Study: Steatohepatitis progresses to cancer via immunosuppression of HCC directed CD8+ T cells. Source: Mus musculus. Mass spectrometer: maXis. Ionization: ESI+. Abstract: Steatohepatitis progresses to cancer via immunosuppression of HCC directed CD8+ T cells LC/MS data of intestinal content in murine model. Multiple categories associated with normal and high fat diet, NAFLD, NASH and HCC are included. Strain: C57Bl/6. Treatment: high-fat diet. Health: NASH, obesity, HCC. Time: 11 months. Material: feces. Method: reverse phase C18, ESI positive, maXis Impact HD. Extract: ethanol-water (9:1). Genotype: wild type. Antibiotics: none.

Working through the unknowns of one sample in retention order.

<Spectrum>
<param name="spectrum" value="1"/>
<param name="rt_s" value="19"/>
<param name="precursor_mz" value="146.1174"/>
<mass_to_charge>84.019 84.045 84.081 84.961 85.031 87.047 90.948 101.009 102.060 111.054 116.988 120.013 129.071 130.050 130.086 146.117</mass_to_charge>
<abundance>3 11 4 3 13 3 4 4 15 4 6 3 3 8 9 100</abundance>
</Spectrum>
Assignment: The ion is C7H16NO2+.

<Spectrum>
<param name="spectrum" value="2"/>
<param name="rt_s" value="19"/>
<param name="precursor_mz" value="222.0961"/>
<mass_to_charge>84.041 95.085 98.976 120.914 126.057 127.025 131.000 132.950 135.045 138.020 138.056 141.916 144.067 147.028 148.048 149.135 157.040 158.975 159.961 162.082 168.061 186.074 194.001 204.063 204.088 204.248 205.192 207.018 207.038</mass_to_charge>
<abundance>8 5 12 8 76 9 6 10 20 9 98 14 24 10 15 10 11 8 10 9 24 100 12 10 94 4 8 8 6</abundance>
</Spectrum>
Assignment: The ion is C8H16NO6+. A better scan would help confirm this.

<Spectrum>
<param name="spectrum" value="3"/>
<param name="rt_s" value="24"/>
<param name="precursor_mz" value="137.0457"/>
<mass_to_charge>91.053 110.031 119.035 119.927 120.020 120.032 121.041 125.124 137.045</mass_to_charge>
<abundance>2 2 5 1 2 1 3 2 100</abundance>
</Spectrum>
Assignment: Tentative composition C5H5N4O+. A better scan would help confirm this.

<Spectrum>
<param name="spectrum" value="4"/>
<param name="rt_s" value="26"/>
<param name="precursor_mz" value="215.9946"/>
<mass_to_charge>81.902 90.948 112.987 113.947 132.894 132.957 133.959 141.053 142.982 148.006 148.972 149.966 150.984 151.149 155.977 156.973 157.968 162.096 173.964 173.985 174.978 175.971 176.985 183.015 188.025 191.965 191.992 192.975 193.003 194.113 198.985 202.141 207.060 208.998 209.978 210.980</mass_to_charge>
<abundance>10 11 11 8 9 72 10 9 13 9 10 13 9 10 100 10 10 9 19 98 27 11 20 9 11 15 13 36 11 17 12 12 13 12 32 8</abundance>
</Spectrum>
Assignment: Reads as inorganic or metal-containing ion. Confidence 0.65.

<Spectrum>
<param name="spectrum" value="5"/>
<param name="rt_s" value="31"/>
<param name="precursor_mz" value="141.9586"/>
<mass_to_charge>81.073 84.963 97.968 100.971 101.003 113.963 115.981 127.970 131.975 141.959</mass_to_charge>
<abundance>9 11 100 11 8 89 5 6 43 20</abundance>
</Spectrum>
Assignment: Reads as inorganic or metal-containing ion. Confidence 0.80.

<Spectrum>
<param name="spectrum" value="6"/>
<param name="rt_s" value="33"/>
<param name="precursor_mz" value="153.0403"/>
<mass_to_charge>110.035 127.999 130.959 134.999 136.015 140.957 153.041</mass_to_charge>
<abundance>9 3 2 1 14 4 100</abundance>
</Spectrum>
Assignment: [M+H]+ of C5H4N4O2; best candidate, uncertain: Oxypurinol, O=c1nc2[nH][nH]cc-2c(=O)[nH]1.

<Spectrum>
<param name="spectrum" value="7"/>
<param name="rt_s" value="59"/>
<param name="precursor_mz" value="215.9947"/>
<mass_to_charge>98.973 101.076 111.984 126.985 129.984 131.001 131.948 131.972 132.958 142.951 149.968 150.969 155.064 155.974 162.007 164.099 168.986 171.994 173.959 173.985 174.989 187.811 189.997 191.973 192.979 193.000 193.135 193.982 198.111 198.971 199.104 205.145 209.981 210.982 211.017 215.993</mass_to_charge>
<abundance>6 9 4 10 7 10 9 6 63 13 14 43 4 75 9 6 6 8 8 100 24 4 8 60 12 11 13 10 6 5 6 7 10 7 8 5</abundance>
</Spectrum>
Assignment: Reads as inorganic or metal-containing ion. Confidence 0.80.

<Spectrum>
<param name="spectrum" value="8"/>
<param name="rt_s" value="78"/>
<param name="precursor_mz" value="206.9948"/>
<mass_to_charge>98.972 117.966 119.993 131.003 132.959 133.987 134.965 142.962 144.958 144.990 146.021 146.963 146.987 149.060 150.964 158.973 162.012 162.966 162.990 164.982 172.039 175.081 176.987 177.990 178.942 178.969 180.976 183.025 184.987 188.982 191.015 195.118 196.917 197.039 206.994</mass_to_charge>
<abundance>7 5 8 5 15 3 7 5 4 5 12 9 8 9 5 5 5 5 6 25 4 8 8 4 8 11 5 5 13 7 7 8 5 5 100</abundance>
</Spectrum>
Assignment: Reads as inorganic or metal-containing ion. Confidence 0.65.

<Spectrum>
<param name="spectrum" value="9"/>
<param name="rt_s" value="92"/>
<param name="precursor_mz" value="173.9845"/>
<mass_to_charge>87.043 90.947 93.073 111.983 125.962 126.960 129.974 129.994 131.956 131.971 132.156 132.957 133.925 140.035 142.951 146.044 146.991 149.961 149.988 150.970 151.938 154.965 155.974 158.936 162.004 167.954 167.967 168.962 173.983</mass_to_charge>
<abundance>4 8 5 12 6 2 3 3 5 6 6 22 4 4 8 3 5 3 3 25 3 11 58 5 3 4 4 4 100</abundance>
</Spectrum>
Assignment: Reads as inorganic or metal-containing ion. Confidence 0.80.

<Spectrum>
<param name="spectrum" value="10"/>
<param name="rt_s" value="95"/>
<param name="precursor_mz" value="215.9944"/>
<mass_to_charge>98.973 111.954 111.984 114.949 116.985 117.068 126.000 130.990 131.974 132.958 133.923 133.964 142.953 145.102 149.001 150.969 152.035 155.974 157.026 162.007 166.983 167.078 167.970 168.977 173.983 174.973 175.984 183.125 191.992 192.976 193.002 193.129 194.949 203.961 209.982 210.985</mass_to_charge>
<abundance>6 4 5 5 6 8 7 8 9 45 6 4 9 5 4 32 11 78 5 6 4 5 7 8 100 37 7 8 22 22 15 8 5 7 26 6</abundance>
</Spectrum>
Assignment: Reads as inorganic or metal-containing ion. Confidence 0.80.

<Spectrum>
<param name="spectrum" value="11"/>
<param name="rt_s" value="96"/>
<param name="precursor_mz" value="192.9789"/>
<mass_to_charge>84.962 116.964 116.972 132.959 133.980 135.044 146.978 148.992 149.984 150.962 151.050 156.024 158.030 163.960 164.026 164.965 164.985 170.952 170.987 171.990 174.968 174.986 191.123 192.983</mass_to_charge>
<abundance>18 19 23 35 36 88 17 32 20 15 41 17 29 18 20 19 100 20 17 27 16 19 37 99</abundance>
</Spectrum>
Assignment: Reads as inorganic or metal-containing ion. Confidence 0.65.

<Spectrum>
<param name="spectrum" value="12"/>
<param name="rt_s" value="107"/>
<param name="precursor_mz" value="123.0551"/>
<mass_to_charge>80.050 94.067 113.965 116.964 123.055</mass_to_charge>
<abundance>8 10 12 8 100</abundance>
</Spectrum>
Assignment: The ion is C6H7N2O+.

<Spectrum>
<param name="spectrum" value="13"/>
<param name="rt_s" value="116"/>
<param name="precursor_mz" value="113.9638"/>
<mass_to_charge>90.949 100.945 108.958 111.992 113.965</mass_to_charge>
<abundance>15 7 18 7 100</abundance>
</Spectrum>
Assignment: Reads as inorganic or metal-containing ion. Confidence 0.65.

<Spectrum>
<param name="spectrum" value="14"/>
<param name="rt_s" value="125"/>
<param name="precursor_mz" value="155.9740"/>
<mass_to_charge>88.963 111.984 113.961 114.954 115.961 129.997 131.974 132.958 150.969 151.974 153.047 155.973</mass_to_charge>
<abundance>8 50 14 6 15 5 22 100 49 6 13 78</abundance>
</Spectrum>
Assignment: Reads as inorganic or metal-containing ion. Confidence 0.80.

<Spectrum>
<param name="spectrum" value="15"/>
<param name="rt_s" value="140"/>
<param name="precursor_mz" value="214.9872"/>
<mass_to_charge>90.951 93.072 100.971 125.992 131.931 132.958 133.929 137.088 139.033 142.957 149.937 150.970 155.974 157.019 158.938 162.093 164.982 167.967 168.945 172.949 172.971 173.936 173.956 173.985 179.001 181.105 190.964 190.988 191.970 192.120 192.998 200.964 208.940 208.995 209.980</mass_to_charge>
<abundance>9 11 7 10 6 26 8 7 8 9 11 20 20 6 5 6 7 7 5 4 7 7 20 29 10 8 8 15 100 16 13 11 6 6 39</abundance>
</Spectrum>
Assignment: Reads as inorganic or metal-containing ion. Confidence 0.65.
